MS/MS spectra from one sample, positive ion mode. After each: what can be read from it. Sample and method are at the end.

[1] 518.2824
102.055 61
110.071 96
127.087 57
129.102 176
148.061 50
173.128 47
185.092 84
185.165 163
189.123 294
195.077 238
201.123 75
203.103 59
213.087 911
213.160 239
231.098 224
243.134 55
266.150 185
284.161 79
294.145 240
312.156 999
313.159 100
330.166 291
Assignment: Likely formula C22H39N5O9 ([M+H]+, ion C22H40N5O9+). This scan alone may not settle the call. Estimated probability 0.87. tR 2.0 min.
Peak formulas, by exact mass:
  102.055: C4H8NO2+
  110.071: C5H8N3+
  127.087: C6H11N2O+
  129.102: C6H13N2O+
  148.061: C5H10NO4+
  173.128: C8H17N2O2+
  185.092: C8H13N2O3+
  185.165: C10H21N2O+
  189.123: C8H17N2O3+
  195.077: C9H11N2O3+
  201.123: C9H17N2O3+
  203.103: C8H15N2O4+
  213.087: C9H13N2O4+
  213.160: C11H21N2O2+
  231.098: C9H15N2O5+
  243.134: C11H19N2O4+
  266.150: C13H20N3O3+
  284.161: C13H22N3O4+
  294.145: C14H20N3O4+
  312.156: C14H22N3O5+
  330.166: C14H24N3O6+

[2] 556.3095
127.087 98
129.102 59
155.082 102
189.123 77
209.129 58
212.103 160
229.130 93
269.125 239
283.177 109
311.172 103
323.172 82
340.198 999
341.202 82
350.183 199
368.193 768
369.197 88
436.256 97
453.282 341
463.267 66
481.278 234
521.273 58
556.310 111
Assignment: Precursor loses C2H5NO2 to 481.278. Low-mass fragments fit 155.082 C7H11N2O2+, 129.102 C6H13N2O+, 127.087 C6H11N2O+. Formula: undetermined. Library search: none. tR 2.0 min.

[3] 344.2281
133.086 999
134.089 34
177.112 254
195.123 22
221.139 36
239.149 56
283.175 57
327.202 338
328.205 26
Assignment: Likely heptaethylene glycol, OCCOCCOCCOCCOCCOCCOCCO (C14H30O8, [M+NH4]+). Estimated probability 0.80. tR 2.0 min.
Peak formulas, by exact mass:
  133.086: C6H13O3+
  177.112: C8H17O4+
  239.149: C10H23O6+
  283.175: C12H27O7+ (loss of C2H7NO)
  327.202: C14H31O8+ (loss of NH3)
Candidates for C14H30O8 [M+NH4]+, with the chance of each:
  heptaethylene glycol, OCCOCCOCCOCCOCCOCCOCCO (0.80)
  other (0.20)

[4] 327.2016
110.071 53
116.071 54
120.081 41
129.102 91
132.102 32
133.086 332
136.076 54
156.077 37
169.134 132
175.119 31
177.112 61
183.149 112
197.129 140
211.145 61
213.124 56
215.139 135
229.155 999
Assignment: The ion is C14H31O8+. Some main peaks are unassigned, so the spectrum may be mixed. tR 2.0 min.

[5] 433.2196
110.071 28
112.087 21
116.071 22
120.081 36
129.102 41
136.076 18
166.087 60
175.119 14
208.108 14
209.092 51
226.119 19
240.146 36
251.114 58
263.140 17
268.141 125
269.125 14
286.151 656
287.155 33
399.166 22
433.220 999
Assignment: Likely formula C20H28N6O5 ([M+H]+, ion C20H29N6O5+). Estimated probability 0.87. tR 2.0 min.
Peak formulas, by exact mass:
  110.071: C5H8N3+
  120.081: C8H10N+
  129.102: C6H13N2O+
  166.087: C9H12NO2+
  209.092: C10H13N2O3+
  240.146: C10H18N5O2+
  251.114: C11H15N4O3+
  268.141: C11H18N5O3+
  286.151: C11H20N5O4+
  433.220: C20H29N6O5+ precursor

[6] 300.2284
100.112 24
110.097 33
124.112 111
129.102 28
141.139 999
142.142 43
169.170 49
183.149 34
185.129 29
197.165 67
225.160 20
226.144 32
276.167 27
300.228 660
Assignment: Likely formula C15H29N3O3 ([M+H]+, ion C15H30N3O3+). Likely class: Carboxylic acids and derivatives. Estimated probability 0.90. tR 2.0 min.
Peak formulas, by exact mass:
  124.112: C8H14N+
  141.139: C8H17N2+
  169.170: C10H21N2+
  197.165: C11H21N2O+
  300.228: C15H30N3O3+ precursor

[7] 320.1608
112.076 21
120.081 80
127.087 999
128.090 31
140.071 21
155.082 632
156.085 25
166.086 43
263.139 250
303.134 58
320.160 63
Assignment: [M+H]+ of C16H21N3O4; probably Gly-Pro-Phe, NCC(=O)N1CCCC1C(=O)NC(Cc1ccccc1)C(=O)O or a near isomer. Estimated probability 0.74. tR 2.0 min.
Peak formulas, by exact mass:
  120.081: C8H10N+
  127.087: C6H11N2O+
  155.082: C7H11N2O2+
  166.086: C9H12NO2+
  263.139: C14H19N2O3+ (loss of C2H3NO)
  303.134: C16H19N2O4+ (loss of NH3)
  320.160: C16H22N3O4+ precursor
Candidates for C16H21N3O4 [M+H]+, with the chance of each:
  Gly-Pro-Phe, NCC(=O)N1CCCC1C(=O)NC(Cc1ccccc1)C(=O)O (0.74)
  other (0.26)

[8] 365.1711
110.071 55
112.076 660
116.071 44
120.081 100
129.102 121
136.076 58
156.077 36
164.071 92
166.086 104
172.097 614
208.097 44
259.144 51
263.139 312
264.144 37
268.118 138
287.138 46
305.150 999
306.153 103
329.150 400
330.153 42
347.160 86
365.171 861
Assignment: Tentative composition C18H25N2O6+. This scan alone may not settle the call. Estimated probability 0.73. tR 2.0 min.
Peak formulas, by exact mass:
  112.076: C6H10NO+
  116.071: C5H10NO2+
  120.081: C8H10N+
  129.102: C6H13N2O+
  136.076: C8H10NO+
  164.071: C9H10NO2+
  166.086: C9H12NO2+
  172.097: C8H14NO3+
  208.097: C11H14NO3+
  259.144: C15H19N2O2+
  263.139: C14H19N2O3+
  268.118: C13H18NO5+ (loss of C5H7NO)
  287.138: C16H19N2O3+ (loss of C2H6O3)
  305.150: C16H21N2O4+ (loss of C2H4O2)
  329.150: C18H21N2O4+ (loss of 2 H2O)
  347.160: C18H23N2O5+ (loss of H2O)
  365.171: C18H25N2O6+ precursor

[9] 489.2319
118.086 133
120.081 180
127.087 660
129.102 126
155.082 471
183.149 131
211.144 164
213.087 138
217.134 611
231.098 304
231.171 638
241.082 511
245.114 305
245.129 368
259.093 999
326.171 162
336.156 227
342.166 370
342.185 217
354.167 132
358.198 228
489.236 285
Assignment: Low-mass fragments fit 155.082 C7H11N2O2+, 129.102 C6H13N2O+, 127.087 C6H11N2O+, 120.081 C8H10N+, 118.086 C5H12NO2+. Possible markers: 120.081 (phenylalanine immonium). Formula: undetermined. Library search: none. tR 2.1 min.

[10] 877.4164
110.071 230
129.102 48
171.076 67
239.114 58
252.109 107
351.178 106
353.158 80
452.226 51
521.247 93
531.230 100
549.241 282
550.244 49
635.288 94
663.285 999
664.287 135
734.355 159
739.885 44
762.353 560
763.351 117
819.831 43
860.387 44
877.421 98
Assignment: Tentative composition C37H57N12O13+. Estimated probability 0.53. tR 2.1 min.
Peak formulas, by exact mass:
  110.071: C5H8N3+
  129.102: C6H13N2O+
  171.076: C7H11N2O3+
  252.109: C10H14N5O3+
  663.285: C27H39N10O10+
  734.355: C28H50N10O13+•
  860.387: C37H54N11O13+ (loss of NH3)
  877.421: C37H57N12O13+ precursor

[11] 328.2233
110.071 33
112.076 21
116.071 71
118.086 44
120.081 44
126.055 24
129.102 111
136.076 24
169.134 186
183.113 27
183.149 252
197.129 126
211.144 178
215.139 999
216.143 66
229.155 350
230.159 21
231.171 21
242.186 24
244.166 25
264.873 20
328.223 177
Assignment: Tentatively CCC(C)C(NC(=O)C1CCCN1C(=O)C(N)C(C)C)C(=O)O or a related isomer (C16H29N3O4, [M+H]+). Estimated probability 0.52. tR 2.1 min.
Peak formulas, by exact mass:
  116.071: C5H10NO2+
  118.086: C5H12NO2+
  120.081: C8H10N+
  129.102: C6H13N2O+
  169.134: C9H17N2O+
  183.149: C10H19N2O+
  197.129: C10H17N2O2+
  211.144: C11H19N2O2+
  215.139: C10H19N2O3+
  229.155: C11H21N2O3+ (loss of C5H9NO)
  328.223: C16H30N3O4+ precursor
Candidates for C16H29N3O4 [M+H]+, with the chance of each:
  Ile-Pro-Val, CCC(C)C(N)C(=O)N1CCCC1C(=O)NC(C(=O)O)C(C)C (0.28)
  Leu-Pro-Val, CC(C)CC(N)C(=O)N1CCCC1C(=O)NC(C(=O)O)C(C)C (0.14)
  Diprotin B, CC(C)CC(NC(=O)C1CCCN1C(=O)C(N)C(C)C)C(=O)O (0.08)
  CCC(C)C(NC(=O)C1CCCN1C(=O)C(N)C(C)C)C(=O)O (0.06)
  other (0.44)

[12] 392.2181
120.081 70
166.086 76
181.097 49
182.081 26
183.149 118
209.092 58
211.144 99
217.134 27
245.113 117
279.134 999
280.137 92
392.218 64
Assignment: Tentatively Ile-Pro-Tyr, CCC(C)C(N)C(=O)N1CCCC1C(=O)NC(Cc1ccc(O)cc1)C(=O)O or a related isomer (C20H29N3O5, [M+H]+). Estimated probability 0.52. tR 2.2 min.
Peak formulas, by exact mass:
  120.081: C8H10N+
  166.086: C9H12NO2+
  181.097: C9H13N2O2+
  183.149: C10H19N2O+
  209.092: C10H13N2O3+
  211.144: C11H19N2O2+
  245.113: C10H17N2O5+
  279.134: C14H19N2O4+
  392.218: C20H30N3O5+ precursor
Candidates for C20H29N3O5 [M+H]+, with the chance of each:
  Ile-Pro-Tyr, CCC(C)C(N)C(=O)N1CCCC1C(=O)NC(Cc1ccc(O)cc1)C(=O)O (0.16)
  Leu-Pro-Tyr, CC(C)CC(N)C(=O)N1CCCC1C(=O)NC(Cc1ccc(O)cc1)C(=O)O (0.11)
  other (0.73)

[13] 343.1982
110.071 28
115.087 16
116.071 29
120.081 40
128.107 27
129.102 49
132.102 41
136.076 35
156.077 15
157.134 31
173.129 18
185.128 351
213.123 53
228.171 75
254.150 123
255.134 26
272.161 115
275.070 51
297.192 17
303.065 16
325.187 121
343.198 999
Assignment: Tentative composition C15H27N4O5+. This scan alone may not settle the call. Estimated probability 0.81. tR 2.2 min.
Peak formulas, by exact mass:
  110.071: C5H8N3+
  115.087: C5H11N2O+
  116.071: C5H10NO2+
  120.081: C8H10N+
  128.107: C7H14NO+
  129.102: C6H13N2O+
  132.102: C6H14NO2+
  136.076: C8H10NO+
  156.077: C6H10N3O2+
  157.134: C8H17N2O+
  173.129: C8H17N2O2+
  185.128: C9H17N2O2+
  213.123: C10H17N2O3+
  228.171: C11H22N3O2+
  254.150: C12H20N3O3+ (loss of C3H7NO2)
  255.134: C12H19N2O4+ (loss of C3H8N2O)
  272.161: C12H22N3O4+ (loss of C3H5NO)
  297.192: C14H25N4O3+ (loss of CH2O2)
  325.187: C15H25N4O4+ (loss of H2O)
  343.198: C15H27N4O5+ precursor

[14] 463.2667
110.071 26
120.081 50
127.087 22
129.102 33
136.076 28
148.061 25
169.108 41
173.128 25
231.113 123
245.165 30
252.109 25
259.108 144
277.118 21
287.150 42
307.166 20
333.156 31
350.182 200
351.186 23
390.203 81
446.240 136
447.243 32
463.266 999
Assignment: Likely formula C22H34N6O5 ([M+H]+, ion C22H35N6O5+). Estimated probability 0.71. tR 2.2 min.
Peak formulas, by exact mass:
  110.071: C5H8N3+
  120.081: C8H10N+
  127.087: C6H11N2O+
  129.102: C6H13N2O+
  136.076: C8H10NO+
  148.061: C5H10NO4+
  169.108: C7H13N4O+
  173.128: C8H17N2O2+
  231.113: C13H15N2O2+
  245.165: C15H21N2O+
  252.109: C10H14N5O3+
  259.108: C14H15N2O3+
  277.118: C14H17N2O4+
  287.150: C15H19N4O2+
  307.166: C16H23N2O4+
  333.156: C16H21N4O4+
  350.182: C16H24N5O4+
  390.203: C20H28N3O5+ (loss of C2H7N3)
  446.240: C22H32N5O5+ (loss of NH3)
  463.266: C22H35N6O5+ precursor

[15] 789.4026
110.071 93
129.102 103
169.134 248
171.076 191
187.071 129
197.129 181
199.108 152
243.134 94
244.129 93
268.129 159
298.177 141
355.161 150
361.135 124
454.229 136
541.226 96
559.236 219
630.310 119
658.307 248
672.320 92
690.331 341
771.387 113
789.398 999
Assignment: Tentative composition C33H57N8O14+. Estimated probability 0.66. tR 2.2 min.
Peak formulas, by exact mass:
  110.071: C5H8N3+
  129.102: C6H13N2O+
  169.134: C9H17N2O+
  171.076: C7H11N2O3+
  187.071: C7H11N2O4+
  197.129: C10H17N2O2+
  199.108: C9H15N2O3+
  243.134: C11H19N2O4+
  244.129: C10H18N3O4+
  268.129: C12H18N3O4+
  559.236: C22H35N6O11+
  630.310: C26H44N7O11+
  672.320: C28H46N7O12+
  690.331: C28H48N7O13+ (loss of C5H9NO)
  771.387: C33H55N8O13+ (loss of H2O)
  789.398: C33H57N8O14+ precursor

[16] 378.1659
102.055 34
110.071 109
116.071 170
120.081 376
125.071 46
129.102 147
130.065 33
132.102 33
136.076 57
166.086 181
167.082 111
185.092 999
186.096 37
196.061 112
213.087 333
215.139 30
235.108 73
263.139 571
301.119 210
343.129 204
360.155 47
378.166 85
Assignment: Tentatively Asp-Pro-Phe, NC(CC(=O)O)C(=O)N1CCCC1C(=O)NC(Cc1ccccc1)C(=O)O or a related isomer (C18H23N3O6, [M+H]+). Likely class: Polypeptides. Estimated probability 0.52. tR 2.2 min.
Peak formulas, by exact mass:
  110.071: C5H8N3+
  116.071: C5H10NO2+
  120.081: C8H10N+
  125.071: C6H9N2O+
  129.102: C6H13N2O+
  136.076: C8H10NO+
  166.086: C9H12NO2+
  167.082: C8H11N2O2+
  185.092: C8H13N2O3+
  196.061: C9H10NO4+
  213.087: C9H13N2O4+
  235.108: C12H15N2O3+
  263.139: C14H19N2O3+
  301.119: C16H17N2O4+ (loss of C2H7NO2)
  343.129: C18H19N2O5+ (loss of H2O + NH3)
  360.155: C18H22N3O5+ (loss of H2O)
  378.166: C18H24N3O6+ precursor
Candidates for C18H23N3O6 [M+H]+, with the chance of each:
  Asp-Pro-Phe, NC(CC(=O)O)C(=O)N1CCCC1C(=O)NC(Cc1ccccc1)C(=O)O (0.52)
  other (0.48)

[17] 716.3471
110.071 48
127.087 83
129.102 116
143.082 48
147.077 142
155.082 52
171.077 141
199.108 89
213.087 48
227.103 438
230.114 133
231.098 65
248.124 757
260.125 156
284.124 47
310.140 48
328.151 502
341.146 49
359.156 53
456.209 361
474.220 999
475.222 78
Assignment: Tentative composition C30H50N7O13+. Estimated probability 0.68. tR 2.2 min.
Peak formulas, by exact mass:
  110.071: C5H8N3+
  127.087: C6H11N2O+
  129.102: C6H13N2O+
  143.082: C6H11N2O2+
  147.077: C5H11N2O3+
  155.082: C7H11N2O2+
  171.077: C7H11N2O3+
  199.108: C9H15N2O3+
  213.087: C9H13N2O4+
  227.103: C10H15N2O4+
  230.114: C9H16N3O4+
  231.098: C9H15N2O5+
  248.124: C9H18N3O5+
  284.124: C12H18N3O5+
  328.151: C14H22N3O6+

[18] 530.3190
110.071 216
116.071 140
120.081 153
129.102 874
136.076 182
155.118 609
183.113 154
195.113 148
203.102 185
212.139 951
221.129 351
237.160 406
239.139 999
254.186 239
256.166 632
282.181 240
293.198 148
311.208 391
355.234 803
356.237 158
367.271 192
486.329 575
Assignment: Precursor loses CO2 to 486.329. Low-mass fragments fit 155.118 C8H15N2O+, 136.076 C8H10NO+, 129.102 C6H13N2O+, 120.081 C8H10N+, 116.071 C5H10NO2+, 110.071 C5H8N3+. Possible markers: 136.076 (tyrosine immonium), 120.081 (phenylalanine immonium), 110.071 (histidine immonium). Formula candidates: C24H44N5O8+ (97% of fragment height). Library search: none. tR 2.2 min.

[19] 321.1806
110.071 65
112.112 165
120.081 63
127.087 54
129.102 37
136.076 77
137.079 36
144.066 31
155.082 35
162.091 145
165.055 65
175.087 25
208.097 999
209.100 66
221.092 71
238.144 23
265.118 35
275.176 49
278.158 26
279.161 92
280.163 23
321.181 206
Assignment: Tentative composition C17H25N2O4+. Estimated probability 0.65. tR 2.2 min.
Peak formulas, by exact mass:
  112.112: C7H14N+
  120.081: C8H10N+
  127.087: C6H11N2O+
  136.076: C8H10NO+
  162.091: C10H12NO+
  165.055: C9H9O3+
  208.097: C11H14NO3+
  221.092: C11H13N2O3+
  275.176: C16H23N2O2+ (loss of CH2O2)
  321.181: C17H25N2O4+ precursor

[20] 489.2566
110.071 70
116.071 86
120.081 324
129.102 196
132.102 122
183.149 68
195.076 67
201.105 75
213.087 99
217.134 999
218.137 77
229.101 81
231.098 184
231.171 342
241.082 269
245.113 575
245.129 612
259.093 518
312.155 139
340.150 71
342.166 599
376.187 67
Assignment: Tentative composition C21H37N4O9+. This scan alone may not settle the call. Estimated probability 0.78. tR 2.2 min.
Peak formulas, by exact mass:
  110.071: C5H8N3+
  116.071: C5H10NO2+
  120.081: C8H10N+
  129.102: C6H13N2O+
  132.102: C6H14NO2+
  183.149: C10H19N2O+
  195.076: C9H11N2O3+
  213.087: C9H13N2O4+
  217.134: C13H17N2O+
  229.101: C18H13+
  231.098: C9H15N2O5+
  231.171: C11H23N2O3+
  241.082: C10H13N2O5+
  245.113: C10H17N2O5+
  245.129: C14H17N2O2+
  259.093: C10H15N2O6+
  312.155: C14H22N3O5+
  340.150: C15H22N3O6+
  342.166: C15H24N3O6+
  376.187: C19H26N3O5+

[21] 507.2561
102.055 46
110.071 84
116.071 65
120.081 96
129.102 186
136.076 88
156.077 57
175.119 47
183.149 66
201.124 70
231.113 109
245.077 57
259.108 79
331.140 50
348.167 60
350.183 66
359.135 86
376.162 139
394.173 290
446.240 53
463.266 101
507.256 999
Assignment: Precursor loses CO2 to 463.266, C12H20O10 to 183.149. Low-mass fragments fit 156.077 C6H10N3O2+, 136.076 C8H10NO+, 129.102 C6H13N2O+, 120.081 C8H10N+, 116.071 C5H10NO2+, 110.071 C5H8N3+, 102.055 C4H8NO2+. Possible markers: 136.076 (tyrosine immonium), 120.081 (phenylalanine immonium), 110.071 (histidine immonium). Formula candidates: C23H35N6O7+ (100% of fragment height). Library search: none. tR 2.2 min.

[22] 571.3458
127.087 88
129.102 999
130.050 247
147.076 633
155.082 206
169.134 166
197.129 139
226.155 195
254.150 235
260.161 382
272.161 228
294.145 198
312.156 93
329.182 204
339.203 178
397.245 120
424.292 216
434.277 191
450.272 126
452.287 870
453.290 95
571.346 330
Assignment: Likely formula C26H46N6O8 ([M+H]+, ion C26H47N6O8+). This scan alone may not settle the call. Estimated probability 0.90. tR 2.2 min.
Peak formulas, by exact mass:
  127.087: C6H11N2O+
  129.102: C6H13N2O+
  130.050: C5H8NO3+
  147.076: C5H11N2O3+
  155.082: C7H11N2O2+
  169.134: C9H17N2O+
  197.129: C10H17N2O2+
  226.155: C11H20N3O2+
  254.150: C12H20N3O3+
  260.161: C11H22N3O4+
  272.161: C12H22N3O4+
  294.145: C14H20N3O4+
  312.156: C14H22N3O5+
  329.182: C14H25N4O5+
  339.203: C16H27N4O4+
  397.245: C19H33N4O5+
  450.272: C22H36N5O5+
  452.287: C22H38N5O5+
  571.346: C26H47N6O8+ precursor

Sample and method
Organism: Variovorax sp. OV084
Instrument: Q Exactive
Run details: strain: Variovorax sp. OV084; material: culture supernatant; extract: methanol-water (1:1); method: C18 reverse phase, positive mode, Q Exactive; medium: R2A
Project: Populus trees 153 microbial isolates
Accession: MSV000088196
